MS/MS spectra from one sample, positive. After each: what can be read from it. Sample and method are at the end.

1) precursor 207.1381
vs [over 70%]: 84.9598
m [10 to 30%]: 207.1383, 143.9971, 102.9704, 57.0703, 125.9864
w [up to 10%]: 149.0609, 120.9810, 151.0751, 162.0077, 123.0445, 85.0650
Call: Ion formula probably C13H19O2+. This ion alone may not settle the call. Some main peaks are unassigned, so the spectrum may be mixed. Observed at 4.0 min.

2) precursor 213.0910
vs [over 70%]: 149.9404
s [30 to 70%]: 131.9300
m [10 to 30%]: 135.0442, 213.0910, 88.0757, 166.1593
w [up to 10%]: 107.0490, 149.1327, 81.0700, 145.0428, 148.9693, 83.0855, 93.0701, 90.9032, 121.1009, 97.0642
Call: Ion formula probably C14H13O2+. This scan alone may not settle the call. Some main peaks are unassigned, so the spectrum may be mixed. Observed at 3.9 min.

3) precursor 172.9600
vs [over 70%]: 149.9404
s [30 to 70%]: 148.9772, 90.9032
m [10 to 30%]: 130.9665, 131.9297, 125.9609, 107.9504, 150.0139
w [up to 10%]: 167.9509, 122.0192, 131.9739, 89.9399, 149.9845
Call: Reads as inorganic or metal-containing ion. Observed at 3.9 min.

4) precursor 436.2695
vs [over 70%]: 436.2698 [precursor]
s [30 to 70%]: 290.2118 [C18H28NO2+ (C6H10O4 lost)]
m [10 to 30%]: 418.2588 [C24H36NO5+ (H2O lost)]
w [up to 10%]: 291.2154, 272.2021, 419.2593, 262.2161 [C17H28NO+ (C7H10O5 lost)], 340.0781, 132.0253, 102.1343, 154.8265
Call: Likely formula C24H37NO6 ([M+H]+, ion C24H38NO6+). Observed at 4.0 min.

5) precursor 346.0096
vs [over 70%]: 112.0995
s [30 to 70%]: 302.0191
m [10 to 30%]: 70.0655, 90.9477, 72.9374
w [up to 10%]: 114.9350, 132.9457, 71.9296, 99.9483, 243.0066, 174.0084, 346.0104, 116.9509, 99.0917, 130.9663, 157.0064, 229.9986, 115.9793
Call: Reads as iron adduct ion (FeC10H14N2O8+). Observed at 4.1 min.

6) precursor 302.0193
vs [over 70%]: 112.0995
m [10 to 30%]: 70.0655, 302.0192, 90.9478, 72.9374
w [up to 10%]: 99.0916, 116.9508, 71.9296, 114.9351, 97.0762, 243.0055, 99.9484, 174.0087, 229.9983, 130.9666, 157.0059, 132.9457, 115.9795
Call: Formula: undetermined. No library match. Observed at 4.1 min.

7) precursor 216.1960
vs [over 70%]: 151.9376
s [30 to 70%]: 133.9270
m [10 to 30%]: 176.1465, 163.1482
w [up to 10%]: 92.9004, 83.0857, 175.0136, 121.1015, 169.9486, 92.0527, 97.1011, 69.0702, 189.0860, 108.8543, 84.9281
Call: Ion formula probably C12H26NO2+. This ion alone may not settle the call. Some main peaks are unassigned, so the spectrum may be mixed. Observed at 4.0 min.

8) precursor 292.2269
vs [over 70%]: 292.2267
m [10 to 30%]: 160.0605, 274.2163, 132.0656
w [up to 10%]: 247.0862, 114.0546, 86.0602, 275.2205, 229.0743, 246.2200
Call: Ion formula probably C18H30NO2+. Observed at 4.0 min.

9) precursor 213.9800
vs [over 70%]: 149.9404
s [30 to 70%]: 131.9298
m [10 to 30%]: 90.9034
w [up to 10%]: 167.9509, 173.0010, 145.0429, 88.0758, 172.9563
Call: Reads as inorganic or metal-containing ion. Observed at 4.0 min.

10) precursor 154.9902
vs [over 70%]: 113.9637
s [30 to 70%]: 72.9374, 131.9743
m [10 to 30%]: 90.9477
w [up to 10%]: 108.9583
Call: Reads as inorganic or metal-containing ion. Observed at 4.1 min.

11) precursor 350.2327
vs [over 70%]: 350.2332 [precursor]
m [10 to 30%]: 332.2224 [C20H30NO3+ (H2O lost)], 318.2072 [C19H28NO3+ (CH4O lost)]
w [up to 10%]: 210.2752, 53.1980, 74.3810
Call: Composition C20H32NO4+; not identified further. Observed at 3.9 min.

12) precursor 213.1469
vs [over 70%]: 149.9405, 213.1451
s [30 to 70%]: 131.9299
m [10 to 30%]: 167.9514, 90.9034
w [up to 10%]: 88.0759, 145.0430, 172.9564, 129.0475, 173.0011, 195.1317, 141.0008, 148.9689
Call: Reads as inorganic or metal-containing ion. Observed at 4.0 min.

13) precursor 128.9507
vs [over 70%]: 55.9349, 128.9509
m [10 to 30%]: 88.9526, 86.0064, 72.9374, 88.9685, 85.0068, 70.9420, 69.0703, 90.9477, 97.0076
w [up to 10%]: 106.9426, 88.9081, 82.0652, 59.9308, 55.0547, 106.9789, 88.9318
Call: Reads as inorganic or metal-containing ion. Observed at 4.0 min.

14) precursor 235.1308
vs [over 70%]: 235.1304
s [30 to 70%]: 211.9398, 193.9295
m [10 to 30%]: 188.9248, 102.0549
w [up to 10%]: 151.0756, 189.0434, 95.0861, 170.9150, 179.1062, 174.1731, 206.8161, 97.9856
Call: Formula: undetermined. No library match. Observed at 4.1 min.

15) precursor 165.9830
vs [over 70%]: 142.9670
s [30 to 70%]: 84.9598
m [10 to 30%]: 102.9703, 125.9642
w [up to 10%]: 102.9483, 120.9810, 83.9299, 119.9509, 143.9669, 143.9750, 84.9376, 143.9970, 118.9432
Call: Reads as inorganic or metal-containing ion. Observed at 4.0 min.

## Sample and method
Species: Rattus norvegicus
Mass spectrometer: Q Exactive
Study design: Rat plasma metabolomics from a sleep study in Sprague-Dawley rats. Design crosses diet (prebiotic vs control chow), circadian disruption (CDR vs normal light-dark cycle) and social defeat (SD vs home cage control).
Preparation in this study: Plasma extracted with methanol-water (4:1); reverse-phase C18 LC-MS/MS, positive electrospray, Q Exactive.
Treatment: prebiotic diet
Extract: methanol-water (4:1)
Time: day 60
Latitude and longitude as deposited: 40.10 N, 102.50 W
Method: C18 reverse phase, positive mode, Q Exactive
Material: blood plasma
Strain: Sprague-Dawley
Light cycle: circadian disruption
Dataset: ONR Primary - Rat - plasma
